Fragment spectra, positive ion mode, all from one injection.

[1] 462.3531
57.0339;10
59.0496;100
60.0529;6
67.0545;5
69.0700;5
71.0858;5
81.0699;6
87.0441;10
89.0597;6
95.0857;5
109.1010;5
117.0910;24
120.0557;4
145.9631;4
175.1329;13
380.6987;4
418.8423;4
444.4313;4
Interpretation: Small ions: 117.0910 C6H13O2+, 95.0857 C7H11+, 89.0597 C4H9O2+, 87.0441 C4H7O2+, 81.0699 C6H9+, 71.0858 C5H11+, 67.0545 C5H7+, 59.0496 C3H7O+, 57.0339 C3H5O+. Elutes at 5.7 min.

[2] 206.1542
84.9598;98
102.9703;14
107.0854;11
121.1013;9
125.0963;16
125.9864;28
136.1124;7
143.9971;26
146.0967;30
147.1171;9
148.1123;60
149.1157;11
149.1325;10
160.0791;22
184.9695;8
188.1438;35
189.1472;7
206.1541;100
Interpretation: Composition C13H20NO+; not identified further. Another ion of the same compound would help confirm this. Elutes at 3.8 min.

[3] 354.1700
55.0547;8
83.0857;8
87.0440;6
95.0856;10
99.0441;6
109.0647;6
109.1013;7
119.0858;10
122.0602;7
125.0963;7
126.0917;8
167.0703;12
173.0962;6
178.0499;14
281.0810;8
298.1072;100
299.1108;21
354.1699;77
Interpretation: Ion formula probably C21H24NO4+. Estimated probability 0.80. Elutes at 3.7 min.
Fragment ions: 354.1699: C21H24NO4+ (precursor) | 298.1072: C17H16NO4+ | 281.0810: C17H13O4+ | 178.0499: C9H8NO3+ | 173.0962: C12H13O+ | 167.0703: C9H11O3+ | 126.0917: C7H12NO+ | 125.0963: C8H13O+ | 122.0602: C7H8NO+ | 119.0858: C9H11+ | 109.1013: C8H13+ | 109.0647: C7H9O+ | 99.0441: C5H7O2+ | 95.0856: C7H11+ | 87.0440: C4H7O2+ | 83.0857: C6H11+ | 55.0547: C4H7+

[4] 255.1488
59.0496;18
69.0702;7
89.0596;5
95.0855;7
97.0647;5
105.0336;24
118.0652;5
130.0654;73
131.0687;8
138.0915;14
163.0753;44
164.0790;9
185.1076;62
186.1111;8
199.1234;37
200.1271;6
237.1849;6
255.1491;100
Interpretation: Small ions: 138.0915 C8H12NO+, 130.0654 C9H8N+, 118.0652 C8H8N+, 97.0647 C6H9O+, 95.0855 C7H11+, 89.0596 C4H9O2+, 69.0702 C5H9+, 59.0496 C3H7O+. Elutes at 4.0 min.

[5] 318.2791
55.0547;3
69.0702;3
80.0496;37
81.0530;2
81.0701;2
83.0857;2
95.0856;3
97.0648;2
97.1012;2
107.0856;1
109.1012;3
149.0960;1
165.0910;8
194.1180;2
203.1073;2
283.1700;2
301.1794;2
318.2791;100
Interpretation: Ion formula probably C21H36NO+. Estimated probability 0.78. Elutes at 4.3 min.
Fragment ions: 318.2791: C21H36NO+ (precursor) | 109.1012: C8H13+ | 97.1012: C7H13+ | 97.0648: C6H9O+ | 95.0856: C7H11+ | 83.0857: C6H11+ | 81.0701: C6H9+ | 80.0496: C5H6N+ | 69.0702: C5H9+ | 55.0547: C4H7+
Possible structures for C21H36NO [M]+ (probability): CC(=O)CCCCCCCCCCCCCC[n+]1ccccc1 (in silico) (0.06) | 16-pyridin-1-ium-1-ylhexadecanal, O=CCCCCCCCCCCCCCCC[n+]1ccccc1 (0.05) | other (0.89)

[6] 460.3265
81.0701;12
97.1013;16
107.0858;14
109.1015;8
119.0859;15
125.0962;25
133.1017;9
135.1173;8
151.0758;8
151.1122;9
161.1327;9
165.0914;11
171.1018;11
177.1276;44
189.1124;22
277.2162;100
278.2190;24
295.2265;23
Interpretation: Small ions: 171.1018 C9H15O3+, 165.0914 C10H13O2+, 161.1327 C12H17+, 151.1122 C10H15O+, 151.0758 C9H11O2+, 135.1173 C10H15+, 133.1017 C10H13+, 125.0962 C8H13O+, 119.0859 C9H11+, 109.1015 C8H13+, 107.0858 C8H11+, 97.1013 C7H13+, 81.0701 C6H9+. Elutes at 5.4 min.

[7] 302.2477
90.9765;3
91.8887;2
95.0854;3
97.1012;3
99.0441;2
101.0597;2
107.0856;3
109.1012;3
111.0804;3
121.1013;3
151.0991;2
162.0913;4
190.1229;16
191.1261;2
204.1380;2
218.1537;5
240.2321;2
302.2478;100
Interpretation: C20H32NO+; most likely C20H31NO as [M+H]+. No structure assigned. Estimated probability 0.82. Elutes at 4.3 min.
Fragment ions: 302.2478: C20H32NO+ (precursor) | 218.1537: C14H20NO+ | 204.1380: C13H18NO+ | 190.1229: C12H16NO+ | 162.0913: C10H12NO+ | 151.0991: C9H13NO+• | 121.1013: C9H13+ | 111.0804: C7H11O+ | 109.1012: C8H13+ | 107.0856: C8H11+ | 97.1012: C7H13+ | 95.0854: C7H11+
Possible structures for C20H31NO [M+H]+ (probability): CC(C)=CCCC(C)C1CCC(C)c2cc(N)c(C)c(O)c21 (in silico) (0.14) | other (0.86)

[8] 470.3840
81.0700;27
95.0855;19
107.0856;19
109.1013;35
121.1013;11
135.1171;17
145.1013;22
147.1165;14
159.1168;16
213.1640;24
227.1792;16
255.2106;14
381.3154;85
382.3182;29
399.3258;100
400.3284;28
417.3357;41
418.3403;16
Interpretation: Likely 5beta-Bufol, CC(CCCC(C)(O)CO)C1CCC2C3C(O)CC4CC(O)CCC4(C)C3CC(O)C12C or a close isomer (C27H48O5, [M+NH4]+). Likely class: Steroids and steroid derivatives. Estimated probability 0.83. Elutes at 4.3 min.
Fragment ions: 417.3357: C27H45O3+ | 399.3258: C27H43O2+ | 381.3154: C27H41O+ | 255.2106: C19H27+ | 227.1792: C17H23+ | 213.1640: C16H21+ | 159.1168: C12H15+ | 147.1165: C11H15+ | 145.1013: C11H13+ | 135.1171: C10H15+ | 121.1013: C9H13+ | 109.1013: C8H13+ | 107.0856: C8H11+ | 95.0855: C7H11+ | 81.0700: C6H9+
Possible structures for C27H48O5 [M+NH4]+ (probability): 5beta-Bufol, CC(CCCC(C)(O)CO)C1CCC2C3C(O)CC4CC(O)CCC4(C)C3CC(O)C12C (0.18) | 5beta-cholestane-3alpha,7alpha,12alpha,24,26-pentol, CC(CO)C(O)CCC(C)C1CCC2C3C(O)CC4CC(O)CCC4(C)C3CC(O)C12C (0.10) | 5b-Cholestane-3a,7a,12a,24,25-pentol, CC(CCC(O)C(C)(C)O)C1CCC2C3C(O)CC4CC(O)CCC4(C)C3CC(O)C12C (0.05) | Latimerol, CC(CCCC(CO)CO)C1CCC2C3C(O)CC4CC(O)CCC4(C)C3CC(O)C12C (0.05) | CC(CO)CC(O)CC(C)C1CCC2C3C(O)CC4CC(O)CCC4(C)C3CC(O)C12C (0.03) | other (0.59)

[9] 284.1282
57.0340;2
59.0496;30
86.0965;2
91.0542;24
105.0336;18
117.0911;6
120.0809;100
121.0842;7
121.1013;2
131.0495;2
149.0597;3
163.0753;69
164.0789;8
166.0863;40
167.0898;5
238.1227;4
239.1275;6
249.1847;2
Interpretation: [M+H]+ of C17H17NO3, probably O=C(Cc1ccccc1)NC(Cc1ccccc1)C(=O)O. Estimated probability 0.77. Elutes at 3.9 min.
Fragment ions: 166.0863: C9H12NO2+ (*NC(Cc1ccccc1)C(=O)O) | 163.0753: C10H11O2+ | 120.0809: C8H10N+ phenylalanine immonium | 105.0336: C7H5O+ | 91.0542: C7H7+ benzyl/tropylium | 59.0496: C3H7O+
Possible structures for C17H17NO3 [M+H]+ (probability): O=C(Cc1ccccc1)NC(Cc1ccccc1)C(=O)O (0.77) | CC=CC=CC=CC(=O)NC(=Cc1ccccc1)C(=O)O (in silico) (0.05) | other (0.18)

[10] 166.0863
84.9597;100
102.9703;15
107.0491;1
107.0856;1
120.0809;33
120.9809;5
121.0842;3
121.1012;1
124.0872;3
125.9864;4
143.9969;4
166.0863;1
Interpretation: Composition C9H12NO2+; not identified further. May be an in-source fragment. Some main peaks are unassigned, so the spectrum may be mixed. Elutes at 3.7 min.

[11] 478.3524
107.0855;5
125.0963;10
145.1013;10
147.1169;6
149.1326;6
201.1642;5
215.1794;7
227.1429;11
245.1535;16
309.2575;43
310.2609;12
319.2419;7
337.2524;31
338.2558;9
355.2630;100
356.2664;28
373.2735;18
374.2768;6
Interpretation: Composition C28H48NO5+; not identified further. Some main peaks are unassigned, so the spectrum may be mixed. Elutes at 6.0 min.

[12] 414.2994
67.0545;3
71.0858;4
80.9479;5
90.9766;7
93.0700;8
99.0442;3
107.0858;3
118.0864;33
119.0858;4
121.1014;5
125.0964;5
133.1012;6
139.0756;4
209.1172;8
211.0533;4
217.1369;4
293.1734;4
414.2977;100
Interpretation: Formula candidates: C26H40NO3+ 0.26. Small ions: 139.0756 C8H11O2+, 133.1012 C10H13+, 125.0964 C8H13O+, 121.1014 C9H13+, 119.0858 C9H11+, 118.0864 C5H12NO2+, 107.0858 C8H11+, 99.0442 C5H7O2+, 93.0700 C7H9+, 71.0858 C5H11+, 67.0545 C5H7+. Elutes at 4.2 min.

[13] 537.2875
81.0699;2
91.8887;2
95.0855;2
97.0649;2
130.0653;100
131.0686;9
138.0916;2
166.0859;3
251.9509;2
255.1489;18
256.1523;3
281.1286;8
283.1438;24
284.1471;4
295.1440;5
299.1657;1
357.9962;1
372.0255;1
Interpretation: Small ions: 130.0653 C9H8N+. Elutes at 4.5 min.

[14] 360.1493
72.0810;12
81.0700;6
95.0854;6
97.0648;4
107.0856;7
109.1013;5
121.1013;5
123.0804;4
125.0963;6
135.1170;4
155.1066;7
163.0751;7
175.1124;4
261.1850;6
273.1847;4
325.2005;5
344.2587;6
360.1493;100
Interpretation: Formula candidates: C18H28Cl2NO2+ 0.09. Small ions: 155.1066 C9H15O2+, 135.1170 C10H15+, 125.0963 C8H13O+, 123.0804 C8H11O+, 121.1013 C9H13+, 109.1013 C8H13+, 107.0856 C8H11+, 97.0648 C6H9O+, 95.0854 C7H11+, 81.0700 C6H9+, 72.0810 C4H10N+. Elutes at 3.9 min.

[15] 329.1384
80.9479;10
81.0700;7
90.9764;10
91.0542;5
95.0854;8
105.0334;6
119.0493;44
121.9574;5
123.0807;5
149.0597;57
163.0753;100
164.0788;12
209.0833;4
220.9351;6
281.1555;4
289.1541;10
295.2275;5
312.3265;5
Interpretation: Tentatively 2-(2-benzoyloxyethoxy)ethyl 4-methylbenzoate, Cc1ccc(C(=O)OCCOCCOC(=O)c2ccccc2)cc1 (C19H20O5, [M+H]+). Likely class: Benzene and substituted derivatives. Estimated probability 0.58. Elutes at 5.3 min.
Fragment ions: 163.0753: C10H11O2+ | 149.0597: C9H9O2+ | 123.0807: C8H11O+ | 119.0493: C8H7O+ | 105.0334: C7H5O+ | 95.0854: C7H11+ | 91.0542: C7H7+ | 81.0700: C6H9+
Possible structures for C19H20O5 [M+H]+ (probability): 2-(2-benzoyloxyethoxy)ethyl 4-methylbenzoate, Cc1ccc(C(=O)OCCOCCOC(=O)c2ccccc2)cc1 (0.58) | other (0.42)

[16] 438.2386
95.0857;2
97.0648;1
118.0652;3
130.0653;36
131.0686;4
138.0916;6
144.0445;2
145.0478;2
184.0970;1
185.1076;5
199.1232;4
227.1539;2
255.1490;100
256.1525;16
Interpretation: Ion formula probably C25H32N3O4+. A better scan would help confirm this. Estimated probability 0.89. Elutes at 3.8 min.
Fragment ions: 255.1490: C16H19N2O+ | 199.1232: C13H15N2+ | 185.1076: C12H13N2+ | 138.0916: C8H12NO+ | 130.0653: C9H8N+

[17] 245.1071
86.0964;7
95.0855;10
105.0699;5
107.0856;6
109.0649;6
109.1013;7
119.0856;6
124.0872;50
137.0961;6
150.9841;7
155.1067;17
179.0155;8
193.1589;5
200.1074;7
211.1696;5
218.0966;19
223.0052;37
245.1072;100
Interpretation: Mass differences fit HCN to 218.0966. Small ions: 155.1067 C9H15O2+, 124.0872 C6H10N3+, 119.0856 C9H11+, 109.1013 C8H13+, 109.0649 C7H9O+, 107.0856 C8H11+, 105.0699 C8H9+, 86.0964 C5H12N+. Elutes at 3.4 min.

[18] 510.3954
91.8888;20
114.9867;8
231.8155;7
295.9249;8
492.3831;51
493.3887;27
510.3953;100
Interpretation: Ion formula probably C33H52NO3+. Elutes at 4.9 min.

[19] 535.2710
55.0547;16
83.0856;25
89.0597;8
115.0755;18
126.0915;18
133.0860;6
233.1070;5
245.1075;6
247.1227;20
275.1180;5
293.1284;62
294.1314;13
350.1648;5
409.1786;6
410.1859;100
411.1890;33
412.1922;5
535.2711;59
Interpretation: Ion formula probably C33H35N4O3+. Estimated probability 0.53. Elutes at 3.7 min.
Fragment ions: 535.2711: C33H35N4O3+ (precursor) | 410.1859: C26H24N3O2+ | 350.1648: C24H20N3+ | 293.1284: C18H17N2O2+ | 275.1180: C18H15N2O+ | 247.1227: C17H15N2+ | 245.1075: C17H13N2+ | 233.1070: C16H13N2+ | 126.0915: C7H12NO+ | 115.0755: C6H11O2+ | 83.0856: C6H11+ | 55.0547: C4H7+

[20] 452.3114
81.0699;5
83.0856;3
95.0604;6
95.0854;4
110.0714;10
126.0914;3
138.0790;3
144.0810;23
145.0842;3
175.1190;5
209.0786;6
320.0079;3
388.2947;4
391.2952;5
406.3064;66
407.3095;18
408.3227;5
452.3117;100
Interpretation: C24H42N3O5+; most likely C24H41N3O5 as [M+H]+. No structure assigned. Estimated probability 0.72. Elutes at 3.8 min.
Fragment ions: 452.3117: C24H42N3O5+ (precursor) | 408.3227: C23H42N3O3+ | 406.3064: C23H40N3O3+ | 391.2952: C23H39N2O3+ | 388.2947: C23H38N3O2+ | 144.0810: C10H10N+ | 110.0714: C5H8N3+ | 95.0854: C7H11+ | 95.0604: C5H7N2+ | 83.0856: C6H11+ | 81.0699: C6H9+
Possible structures for C24H41N3O5 [M+H]+ (probability): O=C(O)CCCCCCCCCCCCCCCCC(=O)NC(Cc1cnc[nH]1)C(=O)O (in silico) (0.17) | other (0.83)

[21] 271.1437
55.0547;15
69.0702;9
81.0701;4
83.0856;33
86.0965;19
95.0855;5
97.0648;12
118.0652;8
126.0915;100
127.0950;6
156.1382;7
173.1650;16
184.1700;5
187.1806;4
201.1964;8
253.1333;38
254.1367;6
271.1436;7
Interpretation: C16H19N2O2+; most likely C16H18N2O2 as [M+H]+. No structure assigned. Estimated probability 0.90. Elutes at 3.6 min.
Fragment ions: 271.1436: C16H19N2O2+ (precursor) | 253.1333: C16H17N2O+ | 126.0915: C7H12NO+ | 118.0652: C8H8N+ | 97.0648: C6H9O+ | 95.0855: C7H11+ | 86.0965: C5H12N+ | 83.0856: C6H11+ | 81.0701: C6H9+ | 69.0702: C5H9+ | 55.0547: C4H7+

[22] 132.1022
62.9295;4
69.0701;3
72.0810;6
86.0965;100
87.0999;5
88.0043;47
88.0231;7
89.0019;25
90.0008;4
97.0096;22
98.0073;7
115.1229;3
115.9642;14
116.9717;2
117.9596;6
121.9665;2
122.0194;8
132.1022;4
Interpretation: C6H14NO2+; most likely C6H13NO2 as [M+H]+. No structure assigned. Some main peaks are unassigned, so the spectrum may be mixed. Elutes at 5.2 min.

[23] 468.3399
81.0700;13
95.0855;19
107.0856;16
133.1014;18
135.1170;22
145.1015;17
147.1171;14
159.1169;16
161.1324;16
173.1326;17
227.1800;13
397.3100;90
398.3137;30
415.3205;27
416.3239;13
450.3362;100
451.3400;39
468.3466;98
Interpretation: Small ions: 173.1326 C13H17+, 161.1324 C12H17+, 159.1169 C12H15+, 147.1171 C11H15+, 145.1015 C11H13+, 135.1170 C10H15+, 133.1014 C10H13+, 107.0856 C8H11+, 95.0855 C7H11+, 81.0700 C6H9+. Elutes at 4.4 min.

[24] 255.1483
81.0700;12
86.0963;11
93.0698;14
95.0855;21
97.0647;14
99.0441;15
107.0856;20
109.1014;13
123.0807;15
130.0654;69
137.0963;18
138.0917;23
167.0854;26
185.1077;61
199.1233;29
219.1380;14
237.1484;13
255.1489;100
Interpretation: Small ions: 138.0917 C8H12NO+, 137.0963 C9H13O+, 130.0654 C9H8N+, 123.0807 C8H11O+, 109.1014 C8H13+, 107.0856 C8H11+, 97.0647 C6H9O+, 95.0855 C7H11+, 93.0698 C7H9+, 86.0963 C5H12N+, 81.0700 C6H9+. Elutes at 3.6 min.

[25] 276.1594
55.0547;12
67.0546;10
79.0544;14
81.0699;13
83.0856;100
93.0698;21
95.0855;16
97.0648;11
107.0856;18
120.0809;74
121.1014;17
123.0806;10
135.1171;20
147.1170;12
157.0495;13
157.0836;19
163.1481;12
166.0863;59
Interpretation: Tentatively N-(cyclohexylcarbonyl)phenylalanine, O=C(NC(Cc1ccccc1)C(=O)O)C1CCCCC1 (C16H21NO3, [M+H]+). Likely class: Carboxylic acids and derivatives. Estimated probability 0.68. Elutes at 4.0 min.
Fragment ions: 166.0863: C9H12NO2+ | 163.1481: C12H19+ | 147.1170: C11H15+ | 135.1171: C10H15+ | 123.0806: C8H11O+ | 121.1014: C9H13+ | 120.0809: C8H10N+ | 107.0856: C8H11+ | 97.0648: C6H9O+ | 95.0855: C7H11+ | 93.0698: C7H9+ | 83.0856: C6H11+ | 81.0699: C6H9+ | 79.0544: C6H7+ | 67.0546: C5H7+ | 55.0547: C4H7+
Possible structures for C16H21NO3 [M+H]+ (probability): N-(cyclohexylcarbonyl)phenylalanine, O=C(NC(Cc1ccccc1)C(=O)O)C1CCCCC1 (0.68) | other (0.32)

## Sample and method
Organism or sample type: Homo sapiens
Acquired on: Q Exactive
Study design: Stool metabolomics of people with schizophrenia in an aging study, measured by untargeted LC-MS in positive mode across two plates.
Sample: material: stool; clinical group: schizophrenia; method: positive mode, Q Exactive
Study: Schizophrenia and aging study
